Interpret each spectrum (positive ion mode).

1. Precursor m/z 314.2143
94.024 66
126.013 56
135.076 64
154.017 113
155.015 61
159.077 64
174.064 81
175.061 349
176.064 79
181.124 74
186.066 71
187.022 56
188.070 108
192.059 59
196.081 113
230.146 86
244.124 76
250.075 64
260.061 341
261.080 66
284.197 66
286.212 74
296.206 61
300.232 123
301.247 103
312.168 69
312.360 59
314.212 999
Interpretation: Tentative composition C20H28NO2+. This scan alone may not settle the call. Some main peaks are unassigned, so the spectrum may be mixed. RT 7.0 min.

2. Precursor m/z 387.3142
71.077 84
91.051 71
93.075 88
97.065 162 C6H9O+
99.078 123
105.080 81
107.086 201 C8H11+
108.087 88
109.103 97
111.084 55
121.103 123 C9H13+
123.136 94
135.118 298 C10H15+
137.121 94
143.111 94
153.128 999 C10H17O+
154.131 117
157.158 78 C10H21O+
163.153 185
164.195 75
165.152 84
171.144 172
181.161 584 C12H21O+
182.168 110
293.110 94
293.219 84
310.314 65
334.108 81
Interpretation: Tentatively 3-(10-hydroxydecanoyloxy)dodecanoic acid, CCCCCCCCCC(CC(=O)O)OC(=O)CCCCCCCCCO or a related isomer (C22H42O5, [M+H]+). Estimated probability 0.50. RT 5.8 min.
Chance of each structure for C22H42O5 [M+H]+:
- 3-(10-hydroxydecanoyloxy)dodecanoic acid, CCCCCCCCCC(CC(=O)O)OC(=O)CCCCCCCCCO 0.50
- other 0.50

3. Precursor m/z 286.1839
90.038 40
130.071 34
133.054 36
146.065 70
147.058 34
158.059 56 C10H8NO+
159.068 66
161.079 46
162.062 32
170.099 38
172.079 31
174.056 148 C10H8NO2+
175.064 589
175.174 35
176.067 86
183.069 47
186.057 545 C11H8NO2+
187.065 72
188.075 207
189.081 68
197.083 37
200.072 74 C12H10NO2+
201.073 32
202.084 63
204.088 46
214.078 37
224.202 34
286.180 999 C18H24NO2+ (precursor)
Interpretation: Tentative composition C18H24NO2+. This scan alone may not settle the call. Estimated probability 0.53. RT 5.9 min.
Chance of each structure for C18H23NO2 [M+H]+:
- 1-hydroxy-2-(non-1-en-1-yl)quinolin-4-one, CCCCCCCC=Cc1cc(=O)c2ccccc2n1O 0.14
- CCCCCCCC=Cc1[nH]c2ccccc2c(=O)c1O (in silico) 0.05
- other 0.81

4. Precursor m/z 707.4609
85.029 337 C4H5O2+
97.103 104 C7H13+
107.082 82
111.043 123 C6H7O2+
112.120 95
117.053 120 C5H9O3+
123.115 145 C9H15+
129.087 88
139.038 98 C7H7O3+
143.104 79
144.104 85
153.054 91 C8H9O3+
153.129 135 C10H17O+
159.065 91 C7H11O4+
163.148 441 C12H19+
171.074 82
181.161 762 C12H21O+
182.164 98
199.171 999 C12H23O2+
200.173 176
201.071 151 C16H9+
209.194 183
231.980 85
233.107 82
239.105 85 C16H15O2+
275.106 164 C19H15O2+
293.114 202 C19H17O3+
563.541 101
Interpretation: Tentative composition C36H67O13+. This scan alone may not settle the call. Estimated probability 0.73. RT 5.9 min.
Chance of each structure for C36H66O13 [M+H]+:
- CCCCCCCCCC(CC(=O)O)OC(=O)CC(CCCCCCCCC)OC1OC(C)C(O)C(O)C1OC1OC(C)C(O)C(O)C1O 0.13
- other 0.87

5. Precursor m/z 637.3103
119.089 41
147.117 64 C11H15+
151.021 38
227.052 42
239.043 140 C4H17O7P2+
240.038 37
243.099 32
260.997 47
337.021 613
338.026 102
393.084 549 C15H23O8P2+
394.085 35
395.093 40
411.097 37
413.048 36
449.154 31
469.113 81 C21H27O8P2+
525.179 464 C25H35O8P2+
526.178 117
580.991 32
581.240 999 C29H43O8P2+
582.243 300
583.250 68
615.254 40
637.302 171 C33H51O8P2+ (precursor)
Interpretation: Tentative composition C33H51O8P2+. Estimated probability 0.58. RT 6.3 min.
Chance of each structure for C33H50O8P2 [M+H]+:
- CC(C)(C)c1ccc(OP2(=O)OCC3(CO2)COP(=O)(Oc2ccc(C(C)(C)C)cc2C(C)(C)C)OC3)c(C(C)(C)C)c1 0.47
- other 0.53

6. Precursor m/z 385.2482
84.982 32
102.012 259
118.973 87 C2H3N2S2+
160.995 747
162.005 35
231.100 84 C10H19N2S2+
273.122 999 C11H21N4S2+
274.123 190
275.118 52
385.246 505 C19H37N4S2+ (precursor)
Interpretation: Ion C19H37N4S2+, likely [M+H]+ of C19H36N4S2; structure open. Estimated probability 0.71. RT 7.3 min.
Chance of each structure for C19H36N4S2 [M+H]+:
- 6-(dioctylamino)-1H-1,3,5-triazine-2,4-dithione, CCCCCCCCN(CCCCCCCC)c1nc(=S)[nH]c(=S)[nH]1 0.10
- 6-[bis(2-ethylhexyl)amino]-1H-1,3,5-triazine-2,4-dithione, CCCCC(CC)CN(CC(CC)CCCC)c1nc(=S)[nH]c(=S)[nH]1 0.06
- other 0.84

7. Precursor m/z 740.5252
81.068 83
97.103 68 C7H13+
120.970 91
121.101 83 C9H13+
123.115 68
135.121 71
146.005 68 C2H5NNaO5+
164.011 999
277.129 76
286.186 207
298.229 68
312.756 76
398.304 68
406.214 126
408.121 71
413.204 86 C19H35NaO6P+
415.222 141
441.237 76 C21H39NaO6P+
506.300 73
577.523 227
578.522 199
597.486 136
599.506 262 C37H68NaO4+
600.498 141
603.522 86
695.472 116
697.479 351 C37H71NaO8P+
700.459 76
Interpretation: A weak lead: PE 34:1, C39H76NO8P, [M+Na]+. This scan alone may not settle the call. Estimated probability 0.59. RT 7.2 min.

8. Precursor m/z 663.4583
251.045 71 C12H12O4P+
307.116 52
327.077 135
383.139 394 C22H24O4P+
384.147 76
439.200 685 C26H32O4P+
440.203 197
495.264 999 C30H40O4P+
496.268 426
497.272 38
551.327 737 C34H48O4P+
552.330 239
553.332 38
607.392 233 C38H56O4P+
608.392 133
Interpretation: [M+H]+ of C42H63O4P, probably Tris(2,4-di-tert-butylphenyl)phosphate, CC(C)(C)c1ccc(OP(=O)(Oc2ccc(C(C)(C)C)cc2C(C)(C)C)Oc2ccc(C(C)(C)C)cc2C(C)(C)C)c(C(C)(C)C)c1. Likely class: Organic phosphoric acids and derivatives. Estimated probability 0.83. RT 7.3 min.
Chance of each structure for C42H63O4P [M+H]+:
- Tris(2,4-di-tert-butylphenyl)phosphate, CC(C)(C)c1ccc(OP(=O)(Oc2ccc(C(C)(C)C)cc2C(C)(C)C)Oc2ccc(C(C)(C)C)cc2C(C)(C)C)c(C(C)(C)C)c1 0.83
- other 0.17

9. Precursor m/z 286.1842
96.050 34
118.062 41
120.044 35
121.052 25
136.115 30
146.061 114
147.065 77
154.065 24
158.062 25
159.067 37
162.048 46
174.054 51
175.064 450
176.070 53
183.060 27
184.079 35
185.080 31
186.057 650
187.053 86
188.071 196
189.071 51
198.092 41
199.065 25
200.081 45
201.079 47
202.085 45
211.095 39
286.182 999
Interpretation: Likely calcium adduct ion: CaC15H29NNa+. Estimated probability 0.79. RT 6.8 min.

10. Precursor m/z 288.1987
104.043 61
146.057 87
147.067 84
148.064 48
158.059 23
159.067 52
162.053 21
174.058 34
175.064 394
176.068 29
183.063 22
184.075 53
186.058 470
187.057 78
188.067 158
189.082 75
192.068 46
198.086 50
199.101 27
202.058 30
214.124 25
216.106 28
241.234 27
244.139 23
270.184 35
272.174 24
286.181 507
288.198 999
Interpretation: Tentative composition C18H26NO2+. This scan alone may not settle the call. RT 6.1 min.

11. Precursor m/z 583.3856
115.041 93 C5H7O3+
149.019 69 C6H6NaO3+
186.091 114
187.057 132 C6H12NaO5+
193.200 84
211.134 129 C12H19O3+
219.178 111
239.165 445 C14H23O3+
267.196 153 C16H27O3+
271.197 75
284.714 90
295.143 75
298.195 69
302.226 99
325.197 87 C16H30NaO5+
357.189 250
368.353 84
370.354 75
385.223 226
386.234 66
395.978 63
397.146 63
437.220 66
437.323 605 C24H46NaO5+
438.321 150
511.360 72
563.354 63
583.379 999 C30H56NaO9+ (precursor)
Interpretation: Ion C30H56NaO9+, likely [M+Na]+ of C30H56O9; structure open. Likely class: Fatty Acyls. This scan alone may not settle the call. Estimated probability 0.89. RT 6.4 min.
Chance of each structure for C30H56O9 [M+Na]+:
- CCCCCCCCCC(CC(=O)O)OC(=O)CC(CCCCCCCCC)OC1OC(C)C(O)C(O)C1O 0.40
- other 0.60

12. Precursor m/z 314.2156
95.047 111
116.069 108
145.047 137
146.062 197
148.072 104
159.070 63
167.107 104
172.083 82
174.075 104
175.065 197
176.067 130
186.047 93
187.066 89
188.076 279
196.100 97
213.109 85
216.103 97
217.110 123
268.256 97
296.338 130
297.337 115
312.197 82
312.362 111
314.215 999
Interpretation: Tentative composition C20H28NO2+. This scan alone may not settle the call. RT 6.4 min.

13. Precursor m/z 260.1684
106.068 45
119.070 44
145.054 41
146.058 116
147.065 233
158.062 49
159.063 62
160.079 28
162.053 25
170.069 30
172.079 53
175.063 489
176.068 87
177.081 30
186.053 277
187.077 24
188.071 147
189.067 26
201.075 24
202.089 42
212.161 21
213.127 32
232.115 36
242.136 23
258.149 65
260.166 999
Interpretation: Likely calcium adduct ion: CaC15H26N+. This scan alone may not settle the call. Estimated probability 0.62. RT 6.9 min.

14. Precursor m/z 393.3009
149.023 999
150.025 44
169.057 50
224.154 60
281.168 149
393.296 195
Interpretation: Tentative composition C22H42NaO4+. This scan alone may not settle the call. RT 7.1 min.

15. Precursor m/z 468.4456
85.064 82 C5H9O+
98.066 73
123.115 98
155.087 87
173.075 73
183.085 60
185.196 79
216.096 68
245.160 71
311.299 449
312.296 169
328.324 242 C20H42NO2+
368.349 999 C23H46NO2+
369.360 54
370.353 120
393.242 63
410.310 73
411.254 79
412.392 114
413.376 60
448.405 65
468.442 270 C29H58NO3+ (precursor)
Interpretation: Tentatively CCCCCCCCCCCCCCCCCC(=O)OCCN1C(C)(C)CC(O)CC1(C)C or a related isomer (C29H57NO3, [M+H]+). Likely class: Fatty Acyls. This scan alone may not settle the call. Estimated probability 0.67. RT 6.3 min.
Chance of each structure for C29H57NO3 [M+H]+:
- CCCCCCCCCCCCCCCCCC(=O)OCCN1C(C)(C)CC(O)CC1(C)C 0.67
- other 0.33

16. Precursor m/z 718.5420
95.085 117 C7H11+
100.115 70
137.143 32
155.008 56
165.160 64
166.169 34
239.237 145 C16H31O+
247.239 58
265.252 155 C18H33O+
266.261 33
280.263 52 C18H34NO+
282.282 105 C18H36NO+
303.202 32
308.294 94 C20H38NO+
311.262 56
313.272 61 C19H37O3+
321.263 35
339.291 72 C21H39O3+
367.050 36
575.502 398
576.508 196 C33H71NO4P+
577.517 999 C37H69O4+
578.526 373 C33H73NO4P+
579.529 55
683.234 34
Interpretation: Likely the lipid PE 34:1 (C39H76NO8P, [M+H]+). Estimated probability 0.73. RT 7.1 min.

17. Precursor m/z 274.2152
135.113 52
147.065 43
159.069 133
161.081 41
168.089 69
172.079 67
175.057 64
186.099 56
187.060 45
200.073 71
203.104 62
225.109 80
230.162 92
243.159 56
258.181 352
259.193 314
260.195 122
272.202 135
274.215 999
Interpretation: Composition C18H28NO+; not identified further. This scan alone may not settle the call. RT 6.1 min.

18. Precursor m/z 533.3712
69.067 42
85.064 30
93.069 49 C7H9+
97.065 133 C6H9O+
107.088 56
121.100 47 C9H13+
125.096 77 C8H13O+
135.116 237 C10H15+
153.127 999 C10H17O+
154.130 101
163.150 631 C12H19+
164.152 43
171.138 499 C10H19O2+
172.141 55
181.160 878 C12H21O+
182.161 69
199.170 383 C12H23O2+
200.173 36
Interpretation: Tentatively CCCCCCCCCC(CC(=O)OC(CCCCCCC)CC(=O)O)OC1OC(C)C(O)C(O)C1O or a related isomer (C28H52O9, [M+H]+). Likely class: Fatty Acyls. Estimated probability 0.52. RT 5.8 min.
Chance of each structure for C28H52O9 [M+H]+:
- CCCCCCCCCC(CC(=O)OC(CCCCCCC)CC(=O)O)OC1OC(C)C(O)C(O)C1O 0.26
- CCCCCCCCCC(CC(=O)O)OC(=O)CC(CCCCCCC)OC1OC(C)C(O)C(O)C1O 0.18
- other 0.56

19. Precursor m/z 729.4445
71.050 176 C4H7O+
95.084 167
184.075 135
187.049 130
199.164 153
211.132 125
214.115 125
239.165 200 C14H23O3+
245.042 135
251.045 111
288.199 130
315.107 966
315.217 135
316.112 98
333.121 246 C14H21O9+
385.233 98
407.271 102
434.267 98
437.320 999 C24H46NaO5+
438.321 316
440.318 135
479.318 121 C24H47O9+
531.269 316
541.321 139 C25H49O12+
568.648 116
583.386 381
584.375 172
665.096 153
Interpretation: Ion C36H66NaO13+, likely [M+Na]+ of C36H66O13; structure open. This scan alone may not settle the call. Estimated probability 0.79. RT 5.9 min.
Chance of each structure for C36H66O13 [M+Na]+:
- CCCCCCCCCCCC(CC(=O)OC(CCCCCCC)CC(=O)O)OC1OC(C)C(O)C(O)C1OC1OC(C)C(O)C(O)C1O (in silico) 0.14
- other 0.86

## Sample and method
Organism: Pseudomonas aeruginosa
MS platform: microTOF LC
Strain: PA14
Extract: ethyl acetate/methanol
Genotype: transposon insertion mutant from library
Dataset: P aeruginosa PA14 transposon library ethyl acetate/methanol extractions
Keywords: proteomics
Accession: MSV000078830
